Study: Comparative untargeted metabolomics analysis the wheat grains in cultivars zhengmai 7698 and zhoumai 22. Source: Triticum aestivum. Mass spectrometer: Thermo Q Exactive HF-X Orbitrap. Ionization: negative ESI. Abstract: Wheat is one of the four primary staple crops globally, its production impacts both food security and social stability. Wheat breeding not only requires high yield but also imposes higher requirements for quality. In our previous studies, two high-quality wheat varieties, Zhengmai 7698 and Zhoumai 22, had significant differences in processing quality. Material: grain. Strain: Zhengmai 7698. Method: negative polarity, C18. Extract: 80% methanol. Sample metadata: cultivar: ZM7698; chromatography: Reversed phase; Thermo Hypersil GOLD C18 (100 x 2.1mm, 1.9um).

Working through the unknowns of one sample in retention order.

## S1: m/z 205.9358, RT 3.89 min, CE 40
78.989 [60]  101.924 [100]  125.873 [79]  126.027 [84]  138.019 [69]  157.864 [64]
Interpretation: Likely inorganic or metal-containing ion. Estimated probability 0.80. The spectrum may be mixed.

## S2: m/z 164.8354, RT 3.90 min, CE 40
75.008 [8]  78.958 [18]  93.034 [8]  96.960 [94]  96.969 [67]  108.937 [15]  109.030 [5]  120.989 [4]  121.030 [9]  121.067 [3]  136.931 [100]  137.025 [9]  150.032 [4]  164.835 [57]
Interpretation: Likely inorganic or metal-containing ion. Estimated probability 0.80. The spectrum may be mixed.

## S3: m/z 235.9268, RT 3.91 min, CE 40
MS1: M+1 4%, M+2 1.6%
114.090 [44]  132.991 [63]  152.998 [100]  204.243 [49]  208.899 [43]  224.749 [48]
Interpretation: Likely inorganic or metal-containing ion. This scan alone may not settle the call. Estimated probability 0.78.

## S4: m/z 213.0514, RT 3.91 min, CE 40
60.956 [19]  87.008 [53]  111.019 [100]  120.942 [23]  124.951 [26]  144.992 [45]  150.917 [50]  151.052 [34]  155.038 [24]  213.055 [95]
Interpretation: Unassigned. The spectrum may be mixed.

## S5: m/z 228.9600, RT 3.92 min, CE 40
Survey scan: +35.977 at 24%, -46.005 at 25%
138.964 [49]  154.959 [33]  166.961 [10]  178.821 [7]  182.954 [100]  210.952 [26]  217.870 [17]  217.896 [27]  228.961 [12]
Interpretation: Likely inorganic or metal-containing ion. Estimated probability 0.80.

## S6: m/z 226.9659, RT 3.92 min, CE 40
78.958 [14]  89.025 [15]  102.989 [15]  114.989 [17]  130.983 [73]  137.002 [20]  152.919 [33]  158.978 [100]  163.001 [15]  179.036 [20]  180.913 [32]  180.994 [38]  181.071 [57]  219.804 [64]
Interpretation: Likely inorganic or metal-containing ion. This scan alone may not settle the call. Estimated probability 0.78. The spectrum may be mixed.

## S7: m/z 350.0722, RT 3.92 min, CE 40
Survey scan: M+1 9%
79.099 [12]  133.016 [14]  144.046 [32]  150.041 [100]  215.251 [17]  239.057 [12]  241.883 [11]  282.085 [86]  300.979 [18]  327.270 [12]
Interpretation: The ion is C11H13N5NaO7-. This ion alone may not settle the call.

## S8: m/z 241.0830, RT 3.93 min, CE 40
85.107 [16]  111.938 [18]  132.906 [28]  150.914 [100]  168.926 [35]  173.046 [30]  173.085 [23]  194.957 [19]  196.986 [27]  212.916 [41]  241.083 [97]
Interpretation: Likely inorganic or metal-containing ion. Estimated probability 0.80. The spectrum may be mixed.

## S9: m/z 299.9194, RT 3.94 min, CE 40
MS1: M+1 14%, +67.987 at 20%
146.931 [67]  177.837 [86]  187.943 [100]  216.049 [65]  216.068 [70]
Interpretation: Likely inorganic or metal-containing ion. Estimated probability 0.65.

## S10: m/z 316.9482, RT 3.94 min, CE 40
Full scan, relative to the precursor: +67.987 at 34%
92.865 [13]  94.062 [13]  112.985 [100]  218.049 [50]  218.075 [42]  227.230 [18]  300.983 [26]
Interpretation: Likely inorganic or metal-containing ion. This scan alone may not settle the call. Estimated probability 0.78.

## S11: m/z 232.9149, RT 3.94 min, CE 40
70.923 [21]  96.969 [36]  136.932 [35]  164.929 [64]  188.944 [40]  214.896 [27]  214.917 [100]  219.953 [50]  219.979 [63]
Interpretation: Likely inorganic or metal-containing ion. Estimated probability 0.80. The spectrum may be mixed.

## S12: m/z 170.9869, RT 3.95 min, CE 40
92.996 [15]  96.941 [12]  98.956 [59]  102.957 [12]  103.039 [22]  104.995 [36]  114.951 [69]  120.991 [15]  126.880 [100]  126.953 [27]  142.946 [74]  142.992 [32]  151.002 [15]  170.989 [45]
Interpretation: Losses from the precursor: CO to 142.992. The spectrum may be mixed.

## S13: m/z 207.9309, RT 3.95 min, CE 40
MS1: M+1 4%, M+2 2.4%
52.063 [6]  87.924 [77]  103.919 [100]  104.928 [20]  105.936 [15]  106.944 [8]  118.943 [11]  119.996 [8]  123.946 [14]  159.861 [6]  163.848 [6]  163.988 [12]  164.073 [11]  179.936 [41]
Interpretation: Likely inorganic or metal-containing ion. Estimated probability 0.80.

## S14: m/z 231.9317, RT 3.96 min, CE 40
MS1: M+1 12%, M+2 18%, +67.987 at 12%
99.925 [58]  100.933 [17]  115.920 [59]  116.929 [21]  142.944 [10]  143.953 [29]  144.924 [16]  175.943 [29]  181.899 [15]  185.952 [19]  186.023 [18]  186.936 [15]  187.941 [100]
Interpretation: Likely inorganic or metal-containing ion. Estimated probability 0.80.

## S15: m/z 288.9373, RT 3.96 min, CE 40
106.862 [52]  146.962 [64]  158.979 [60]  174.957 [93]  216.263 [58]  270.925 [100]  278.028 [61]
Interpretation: Likely inorganic or metal-containing ion. Estimated probability 0.65.

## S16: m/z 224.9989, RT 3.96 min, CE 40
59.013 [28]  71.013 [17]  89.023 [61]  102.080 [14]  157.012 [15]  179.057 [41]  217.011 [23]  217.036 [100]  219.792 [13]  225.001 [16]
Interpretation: No confident match or formula. The spectrum may be mixed.

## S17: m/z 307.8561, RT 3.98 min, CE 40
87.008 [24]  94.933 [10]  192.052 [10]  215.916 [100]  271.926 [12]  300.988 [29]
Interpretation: Best ion formula, uncertain: C7H4Br2NO3-. This scan alone may not settle the call. Much of the strong signal is not assigned to this ion. The spectrum may be mixed.

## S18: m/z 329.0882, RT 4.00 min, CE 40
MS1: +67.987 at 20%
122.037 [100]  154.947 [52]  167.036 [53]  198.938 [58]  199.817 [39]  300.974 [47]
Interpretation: Best ion formula, uncertain: C14H17O9-. This scan alone may not settle the call. Much of the strong signal is not assigned to this ion.

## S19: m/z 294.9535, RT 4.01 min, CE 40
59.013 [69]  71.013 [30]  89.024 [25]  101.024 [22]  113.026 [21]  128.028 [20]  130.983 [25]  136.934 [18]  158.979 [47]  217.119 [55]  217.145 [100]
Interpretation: No annotation. The spectrum may be mixed.

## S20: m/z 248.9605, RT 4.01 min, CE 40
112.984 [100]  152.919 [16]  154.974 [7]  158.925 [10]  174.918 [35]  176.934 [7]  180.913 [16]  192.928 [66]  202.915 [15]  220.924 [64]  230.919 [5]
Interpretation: Likely inorganic or metal-containing ion. Estimated probability 0.80. The spectrum may be mixed.

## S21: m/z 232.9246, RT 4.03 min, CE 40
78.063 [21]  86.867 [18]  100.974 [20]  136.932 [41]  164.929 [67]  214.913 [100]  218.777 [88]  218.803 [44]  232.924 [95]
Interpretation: Likely inorganic or metal-containing ion. Estimated probability 0.65. The spectrum may be mixed.

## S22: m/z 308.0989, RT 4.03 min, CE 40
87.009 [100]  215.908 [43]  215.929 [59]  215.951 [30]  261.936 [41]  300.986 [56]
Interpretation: Tentatively N-acetylneuraminate, CC(=O)NC1C(O)CC(O)(C(=O)O)OC1C(O)C(O)CO or a related isomer (C11H19NO9, [M-H]-). Much of the strong signal is not assigned to this ion. The spectrum may be mixed.

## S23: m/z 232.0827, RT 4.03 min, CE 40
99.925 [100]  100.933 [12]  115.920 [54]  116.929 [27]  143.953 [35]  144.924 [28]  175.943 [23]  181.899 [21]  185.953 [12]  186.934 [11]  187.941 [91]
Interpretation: Likely inorganic or metal-containing ion. Estimated probability 0.80. The spectrum may be mixed.

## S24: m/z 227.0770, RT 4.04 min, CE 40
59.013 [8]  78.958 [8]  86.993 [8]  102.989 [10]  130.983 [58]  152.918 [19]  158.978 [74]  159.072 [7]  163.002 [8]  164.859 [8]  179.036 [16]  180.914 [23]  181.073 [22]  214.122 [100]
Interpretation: Best ion formula, uncertain: C7H15O8-. Much of the strong signal is not assigned to this ion. The spectrum may be mixed.

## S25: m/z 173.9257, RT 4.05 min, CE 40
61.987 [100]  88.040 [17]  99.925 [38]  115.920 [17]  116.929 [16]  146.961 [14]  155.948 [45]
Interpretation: Likely inorganic or metal-containing ion. Estimated probability 0.80. The spectrum may be mixed.

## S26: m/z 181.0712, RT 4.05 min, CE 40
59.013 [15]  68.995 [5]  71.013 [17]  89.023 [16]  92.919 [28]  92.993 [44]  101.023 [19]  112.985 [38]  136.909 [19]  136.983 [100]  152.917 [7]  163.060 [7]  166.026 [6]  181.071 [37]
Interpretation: The ion is C6H13O6-. This scan alone may not settle the call. Much of the strong signal is not assigned to this ion. The spectrum may be mixed.

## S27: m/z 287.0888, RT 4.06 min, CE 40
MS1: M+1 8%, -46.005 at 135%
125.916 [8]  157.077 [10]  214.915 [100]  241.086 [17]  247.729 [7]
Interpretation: Best ion formula, uncertain: C11H15N2O7-. This scan alone may not settle the call. Much of the strong signal is not assigned to this ion.

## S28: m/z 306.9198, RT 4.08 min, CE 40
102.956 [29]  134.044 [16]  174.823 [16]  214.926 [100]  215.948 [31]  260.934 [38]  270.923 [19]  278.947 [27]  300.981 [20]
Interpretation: Likely inorganic or metal-containing ion. Estimated probability 0.80. The spectrum may be mixed.

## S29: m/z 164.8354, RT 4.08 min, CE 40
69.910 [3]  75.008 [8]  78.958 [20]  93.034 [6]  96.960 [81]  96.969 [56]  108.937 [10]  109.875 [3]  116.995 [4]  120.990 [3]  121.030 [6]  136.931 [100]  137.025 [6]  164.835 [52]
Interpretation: Likely inorganic or metal-containing ion. Estimated probability 0.80. The spectrum may be mixed.
